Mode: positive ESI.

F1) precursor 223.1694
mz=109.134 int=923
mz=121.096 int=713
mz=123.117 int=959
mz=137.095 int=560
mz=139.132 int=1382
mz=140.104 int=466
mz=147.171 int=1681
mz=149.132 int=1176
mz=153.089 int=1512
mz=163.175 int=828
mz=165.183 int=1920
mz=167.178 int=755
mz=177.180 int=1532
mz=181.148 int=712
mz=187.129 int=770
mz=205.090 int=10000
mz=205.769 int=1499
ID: Ion formula probably C14H23O2+. This spectrum alone may not be enough to confirm it. Some main peaks are unassigned, so the spectrum may be mixed. Retention time: 13.2 min.

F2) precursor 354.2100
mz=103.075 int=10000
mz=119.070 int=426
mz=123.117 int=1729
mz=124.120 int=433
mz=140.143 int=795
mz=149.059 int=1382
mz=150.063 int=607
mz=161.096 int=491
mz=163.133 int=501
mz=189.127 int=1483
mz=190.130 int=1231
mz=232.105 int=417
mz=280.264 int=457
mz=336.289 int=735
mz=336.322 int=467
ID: By mass alone: 163.133 C8H19O3+, 140.143 C9H18N+, 123.117 C9H15+. Formula candidates: C19H32NO3S+, score 0.28. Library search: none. Retention time: 12.3 min.

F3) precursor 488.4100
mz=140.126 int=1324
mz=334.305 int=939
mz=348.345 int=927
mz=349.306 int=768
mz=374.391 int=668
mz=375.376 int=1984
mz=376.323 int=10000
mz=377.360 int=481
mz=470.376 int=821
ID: Formula candidates: C31H54NO3+, score 0.61. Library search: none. Retention time: 12.7 min.

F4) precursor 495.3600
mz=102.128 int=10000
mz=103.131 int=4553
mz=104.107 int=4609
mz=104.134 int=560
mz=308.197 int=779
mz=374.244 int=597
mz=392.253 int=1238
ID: By mass alone: 104.107 C5H14NO+, 102.128 C6H16N+. Formula: undetermined. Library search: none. Retention time: 11.0 min.

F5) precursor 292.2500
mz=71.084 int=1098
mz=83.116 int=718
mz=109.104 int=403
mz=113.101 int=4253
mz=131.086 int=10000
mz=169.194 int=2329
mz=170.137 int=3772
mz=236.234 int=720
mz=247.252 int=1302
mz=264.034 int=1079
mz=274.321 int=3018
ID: By mass alone: 169.194 C12H25+. Formula: undetermined. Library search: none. Retention time: 13.1 min.

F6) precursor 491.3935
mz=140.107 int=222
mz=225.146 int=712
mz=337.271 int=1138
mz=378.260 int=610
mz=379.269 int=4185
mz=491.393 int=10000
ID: Formula candidates: C28H51N4O3+, score 0.09. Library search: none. Retention time: 13.9 min.

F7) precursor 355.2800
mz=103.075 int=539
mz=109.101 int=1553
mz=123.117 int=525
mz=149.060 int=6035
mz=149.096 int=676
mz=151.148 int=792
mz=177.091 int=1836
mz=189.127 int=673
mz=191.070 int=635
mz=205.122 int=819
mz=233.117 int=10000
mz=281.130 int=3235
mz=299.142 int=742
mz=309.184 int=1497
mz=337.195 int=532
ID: By mass alone: 151.148 C11H19+, 123.117 C9H15+, 109.101 C8H13+. Formula: undetermined. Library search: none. Retention time: 13.4 min.

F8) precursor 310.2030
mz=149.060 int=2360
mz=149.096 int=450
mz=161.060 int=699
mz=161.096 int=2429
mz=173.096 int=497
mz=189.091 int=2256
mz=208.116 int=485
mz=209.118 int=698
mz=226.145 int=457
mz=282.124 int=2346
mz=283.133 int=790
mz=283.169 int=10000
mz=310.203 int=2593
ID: Reads as calcium adduct ion (CaC14H30N4O+). Confidence 0.55. Retention time: 11.3 min.

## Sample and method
Sample origin: Homo sapiens
Instrument: LTQ Orbitrap Velos
Method: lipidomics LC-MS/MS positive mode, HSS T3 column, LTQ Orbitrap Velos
Material: primary human airway epithelial cells
Time: 0 h
Treatment: mock infection
Study: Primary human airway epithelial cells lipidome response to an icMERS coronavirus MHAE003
